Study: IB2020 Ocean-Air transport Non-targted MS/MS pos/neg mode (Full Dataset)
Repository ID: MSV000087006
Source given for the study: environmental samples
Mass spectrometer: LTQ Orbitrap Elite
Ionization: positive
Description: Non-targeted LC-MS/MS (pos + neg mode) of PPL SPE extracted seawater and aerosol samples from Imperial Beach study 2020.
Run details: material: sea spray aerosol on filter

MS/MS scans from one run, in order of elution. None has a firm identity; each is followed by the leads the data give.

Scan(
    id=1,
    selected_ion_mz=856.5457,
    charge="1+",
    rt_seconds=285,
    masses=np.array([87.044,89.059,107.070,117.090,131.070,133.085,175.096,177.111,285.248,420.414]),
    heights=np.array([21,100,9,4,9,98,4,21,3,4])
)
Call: Best ion formula, uncertain: C38H82NO19+.
Chance of each structure for C38H78O19 [M+NH4]+: CCC(CO)(COCCOCCOCCOCCOCCOCCOCCOCCO)COCCOCCOCCOCCOCCOCCOCCOCCO (in silico) (8%); OCCOCCOCCOCCOCCOCCOCCOCCOCCCCOCCOCCOCCOCCOCCOCCOCCOCCOCCO (4%); none of these (88%)

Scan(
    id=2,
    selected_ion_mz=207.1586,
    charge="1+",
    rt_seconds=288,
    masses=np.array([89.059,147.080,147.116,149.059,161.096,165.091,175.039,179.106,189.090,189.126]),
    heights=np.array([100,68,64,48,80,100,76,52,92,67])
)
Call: Ion C10H23O4+, likely [M+H]+ of C10H22O4; structure open.

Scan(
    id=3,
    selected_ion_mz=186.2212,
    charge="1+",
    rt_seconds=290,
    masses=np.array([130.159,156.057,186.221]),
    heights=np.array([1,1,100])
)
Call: Precursor loses C4H8 to 130.159. The ion is C12H28N+. This scan alone may not settle the call.

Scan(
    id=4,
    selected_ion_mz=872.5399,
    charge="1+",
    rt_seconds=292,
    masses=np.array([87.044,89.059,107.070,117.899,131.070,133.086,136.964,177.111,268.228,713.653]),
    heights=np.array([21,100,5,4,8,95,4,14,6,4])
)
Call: [M+NH4]+ of C38H78O20, probably OCCOCCOCCOCCOCCOCCOCCOCCOCCOCCOCCOCCOCCOCCOCCOCCOCCOCCOCCO.
Chance of each structure for C38H78O20 [M+NH4]+: OCCOCCOCCOCCOCCOCCOCCOCCOCCOCCOCCOCCOCCOCCOCCOCCOCCOCCOCCO (72%); none of these (28%)

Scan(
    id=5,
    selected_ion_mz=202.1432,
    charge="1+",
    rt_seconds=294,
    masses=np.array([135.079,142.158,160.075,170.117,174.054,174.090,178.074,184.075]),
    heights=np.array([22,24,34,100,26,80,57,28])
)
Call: Precursor loses CH4O to 170.117. Best ion formula, uncertain: C10H20NO3+.

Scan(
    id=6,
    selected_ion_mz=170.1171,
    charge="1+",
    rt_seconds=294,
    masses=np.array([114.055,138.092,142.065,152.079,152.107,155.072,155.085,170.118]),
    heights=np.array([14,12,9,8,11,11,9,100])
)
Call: Precursor loses H2O to 152.107, CH4O to 138.092, C4H8 to 114.055. Ion C9H16NO2+, likely [M+H]+ of C9H15NO2; structure open.

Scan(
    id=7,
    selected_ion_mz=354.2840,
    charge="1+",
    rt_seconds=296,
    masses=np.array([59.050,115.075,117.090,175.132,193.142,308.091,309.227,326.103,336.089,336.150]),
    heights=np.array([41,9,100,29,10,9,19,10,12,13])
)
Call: Precursor loses C2H7N to 309.227. Best ion formula, uncertain: C17H40NO6+.

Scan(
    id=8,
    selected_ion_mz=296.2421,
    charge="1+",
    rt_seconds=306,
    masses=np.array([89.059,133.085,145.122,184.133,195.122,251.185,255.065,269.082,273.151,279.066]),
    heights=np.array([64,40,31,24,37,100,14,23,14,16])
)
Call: Precursor loses C2H7N to 251.185. Best ion formula, uncertain: C14H34NO5+.

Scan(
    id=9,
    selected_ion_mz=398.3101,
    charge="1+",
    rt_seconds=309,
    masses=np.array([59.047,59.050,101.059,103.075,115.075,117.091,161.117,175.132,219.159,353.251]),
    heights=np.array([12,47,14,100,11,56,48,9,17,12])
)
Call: Precursor loses C2H7N to 353.251. Ion C19H44NO7+, likely [M+NH4]+ of C19H40O7; structure open.

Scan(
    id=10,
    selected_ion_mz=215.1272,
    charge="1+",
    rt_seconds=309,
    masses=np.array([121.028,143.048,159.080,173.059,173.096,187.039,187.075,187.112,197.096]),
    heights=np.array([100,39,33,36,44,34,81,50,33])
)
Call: Best ion formula, uncertain: C11H19O4+. This ion alone may not settle the call.

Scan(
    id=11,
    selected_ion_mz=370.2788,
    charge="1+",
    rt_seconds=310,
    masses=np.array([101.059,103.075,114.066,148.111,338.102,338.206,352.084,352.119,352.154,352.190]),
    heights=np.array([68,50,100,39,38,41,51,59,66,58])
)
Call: Best ion formula, uncertain: C17H40NO7+. This ion alone may not settle the call.

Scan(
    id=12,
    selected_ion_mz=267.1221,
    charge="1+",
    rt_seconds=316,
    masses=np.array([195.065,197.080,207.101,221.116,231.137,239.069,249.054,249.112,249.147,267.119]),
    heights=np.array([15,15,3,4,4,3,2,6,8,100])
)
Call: Precursor loses H2O to 249.112, CH2O2 to 221.116, C2H4O2 to 207.101. No formula scored well. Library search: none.

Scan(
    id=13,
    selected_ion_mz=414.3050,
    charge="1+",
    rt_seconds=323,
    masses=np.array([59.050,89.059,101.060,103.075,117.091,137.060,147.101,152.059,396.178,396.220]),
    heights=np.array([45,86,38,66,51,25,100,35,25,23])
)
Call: Ion C19H44NO8+, likely [M+NH4]+ of C19H40O8; structure open. This scan alone may not settle the call.

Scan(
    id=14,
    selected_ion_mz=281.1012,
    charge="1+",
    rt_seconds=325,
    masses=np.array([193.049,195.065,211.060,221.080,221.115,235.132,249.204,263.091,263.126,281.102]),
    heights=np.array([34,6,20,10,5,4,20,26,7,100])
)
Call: Precursor loses H2O to 263.091, C2H4O2 to 221.080. Ion C14H17O6+, likely [M+H]+ of C14H16O6; structure open.

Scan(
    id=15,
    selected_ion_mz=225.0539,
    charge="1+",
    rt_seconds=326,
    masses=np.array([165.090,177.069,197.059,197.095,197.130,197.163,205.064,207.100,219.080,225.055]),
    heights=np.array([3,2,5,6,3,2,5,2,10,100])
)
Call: Precursor loses CO to 197.059. No formula scored well. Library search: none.

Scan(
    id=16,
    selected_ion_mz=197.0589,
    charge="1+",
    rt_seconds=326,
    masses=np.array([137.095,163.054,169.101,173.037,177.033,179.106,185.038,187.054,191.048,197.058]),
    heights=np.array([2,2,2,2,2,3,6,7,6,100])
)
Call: No formula scored well. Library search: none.

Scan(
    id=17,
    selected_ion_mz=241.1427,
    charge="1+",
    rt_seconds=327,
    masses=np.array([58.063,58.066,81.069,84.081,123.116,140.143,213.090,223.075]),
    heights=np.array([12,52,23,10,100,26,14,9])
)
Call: By mass alone: 123.116 C9H15+, 84.081 C5H10N+, 81.069 C6H9+. No formula scored well. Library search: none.

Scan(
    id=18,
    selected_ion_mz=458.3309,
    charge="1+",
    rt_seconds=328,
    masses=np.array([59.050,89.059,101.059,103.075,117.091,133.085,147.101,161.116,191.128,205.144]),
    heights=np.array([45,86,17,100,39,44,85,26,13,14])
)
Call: Ion C21H48NO9+, likely [M+NH4]+ of C21H44O9; structure open.

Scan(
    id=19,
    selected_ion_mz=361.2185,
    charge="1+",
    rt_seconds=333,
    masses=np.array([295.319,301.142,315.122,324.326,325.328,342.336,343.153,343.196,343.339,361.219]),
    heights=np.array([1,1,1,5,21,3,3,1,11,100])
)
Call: The ion is C16H34NaO7+. This ion alone may not settle the call.

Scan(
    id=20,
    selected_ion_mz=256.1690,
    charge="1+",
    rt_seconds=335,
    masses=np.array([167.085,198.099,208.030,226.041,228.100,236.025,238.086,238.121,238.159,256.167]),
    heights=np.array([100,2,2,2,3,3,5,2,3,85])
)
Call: The ion is C17H22NO+. This scan alone may not settle the call.

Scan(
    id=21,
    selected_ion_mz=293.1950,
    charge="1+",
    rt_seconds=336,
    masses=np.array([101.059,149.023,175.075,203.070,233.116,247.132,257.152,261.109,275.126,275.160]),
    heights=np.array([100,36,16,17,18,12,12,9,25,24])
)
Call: The ion is C14H29O6+.

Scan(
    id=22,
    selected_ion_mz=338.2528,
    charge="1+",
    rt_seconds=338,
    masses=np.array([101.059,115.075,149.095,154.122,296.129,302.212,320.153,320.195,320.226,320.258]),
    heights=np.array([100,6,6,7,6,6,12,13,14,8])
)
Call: Best ion formula, uncertain: C16H36NO6+. This ion alone may not settle the call.

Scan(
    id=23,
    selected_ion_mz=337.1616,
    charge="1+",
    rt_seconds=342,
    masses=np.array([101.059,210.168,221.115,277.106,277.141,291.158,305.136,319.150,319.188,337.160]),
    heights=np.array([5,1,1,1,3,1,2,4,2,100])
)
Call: Precursor loses CH4O to 305.136, C2H4O2 to 277.141. Best ion formula, uncertain: C16H26NaO6+. This scan alone may not settle the call.

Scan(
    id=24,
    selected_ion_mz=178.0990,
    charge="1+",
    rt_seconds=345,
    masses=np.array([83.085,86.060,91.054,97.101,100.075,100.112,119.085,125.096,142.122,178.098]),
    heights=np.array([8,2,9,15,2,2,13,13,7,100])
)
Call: Precursor loses HCl to 142.122. The ion is C8H17ClNO+. This scan alone may not settle the call.

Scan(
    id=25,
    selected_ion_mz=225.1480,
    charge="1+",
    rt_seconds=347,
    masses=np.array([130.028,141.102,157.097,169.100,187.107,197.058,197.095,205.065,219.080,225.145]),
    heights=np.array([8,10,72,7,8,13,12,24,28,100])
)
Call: The ion is C13H21O3+. This scan alone may not settle the call.

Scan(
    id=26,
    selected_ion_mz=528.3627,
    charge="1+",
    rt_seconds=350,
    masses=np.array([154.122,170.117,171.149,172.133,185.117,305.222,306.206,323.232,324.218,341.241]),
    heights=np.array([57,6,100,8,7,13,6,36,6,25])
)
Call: By mass alone: 172.133 C9H18NO2+, 171.149 C9H19N2O+, 170.117 C9H16NO2+, 154.122 C9H16NO+. Candidate ion formulas, none certain: C27H50N3O7+ (score 0.39, explains 90%). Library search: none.

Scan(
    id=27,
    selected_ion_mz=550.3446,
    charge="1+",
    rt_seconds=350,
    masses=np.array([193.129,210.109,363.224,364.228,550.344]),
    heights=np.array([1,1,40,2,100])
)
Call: Best ion formula, uncertain: C27H49N3NaO7+.

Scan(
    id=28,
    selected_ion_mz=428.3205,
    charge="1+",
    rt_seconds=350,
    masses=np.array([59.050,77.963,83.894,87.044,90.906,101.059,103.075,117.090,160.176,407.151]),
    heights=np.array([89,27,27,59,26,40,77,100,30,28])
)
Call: Ion C20H46NO8+, likely [M+NH4]+ of C20H42O8; structure open. Likely class: Organooxygen compounds. This scan alone may not settle the call.
Chance of each structure for C20H42O8 [M+NH4]+: CC(O)COC(C)COC(C)COC(C)COC(C)COC(C)COCCO (in silico) (10%); CC(CO)OCC(C)OCC(C)OCC(C)OCC(C)OCC(C)OCCO (in silico) (6%); none of these (84%)

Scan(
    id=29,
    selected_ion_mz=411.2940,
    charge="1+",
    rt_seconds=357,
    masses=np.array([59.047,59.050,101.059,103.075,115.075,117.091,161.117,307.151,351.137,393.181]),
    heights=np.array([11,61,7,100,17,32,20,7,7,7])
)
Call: Ion C20H43O8+, likely [M+H]+ of C20H42O8; structure open.

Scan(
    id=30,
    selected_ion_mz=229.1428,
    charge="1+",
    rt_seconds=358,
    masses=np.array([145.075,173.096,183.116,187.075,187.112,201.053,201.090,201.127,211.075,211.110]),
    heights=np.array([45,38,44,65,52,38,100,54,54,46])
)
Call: The ion is C12H21O4+. This scan alone may not settle the call.

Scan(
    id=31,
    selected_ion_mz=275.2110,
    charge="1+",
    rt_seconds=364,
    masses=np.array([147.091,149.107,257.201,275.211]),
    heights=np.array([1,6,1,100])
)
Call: Precursor loses H2O to 257.201. Ion C17H27N2O+, likely [M+H]+ of C17H26N2O; structure open. Likely class: Pyridines and derivatives.

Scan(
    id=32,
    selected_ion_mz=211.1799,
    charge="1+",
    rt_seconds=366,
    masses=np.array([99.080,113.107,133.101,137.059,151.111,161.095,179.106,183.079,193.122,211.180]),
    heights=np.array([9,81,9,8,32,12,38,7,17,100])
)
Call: Ion C12H23N2O+, likely [M+H]+ of C12H22N2O; structure open.
Chance of each structure for C12H22N2O [M+H]+: N-(5-cyanopentyl)hexanamide, CCCCCC(=O)NCCCCCC#N (28%); CC(C)(C)CC(=O)N1CCC2CNCC21 (5%); none of these (67%)

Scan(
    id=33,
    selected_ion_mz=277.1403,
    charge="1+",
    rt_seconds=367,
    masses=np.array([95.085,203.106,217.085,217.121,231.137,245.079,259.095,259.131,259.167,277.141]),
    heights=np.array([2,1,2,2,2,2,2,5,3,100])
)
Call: Best ion formula, uncertain: C14H22NaO4+. This scan alone may not settle the call.

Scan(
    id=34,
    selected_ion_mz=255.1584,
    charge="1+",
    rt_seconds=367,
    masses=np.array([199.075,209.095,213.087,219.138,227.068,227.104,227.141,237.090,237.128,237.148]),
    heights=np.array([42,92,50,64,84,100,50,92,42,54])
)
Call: Precursor loses H2O to 237.148, 2 H2O to 219.138. The ion is C14H23O4+. This scan alone may not settle the call.
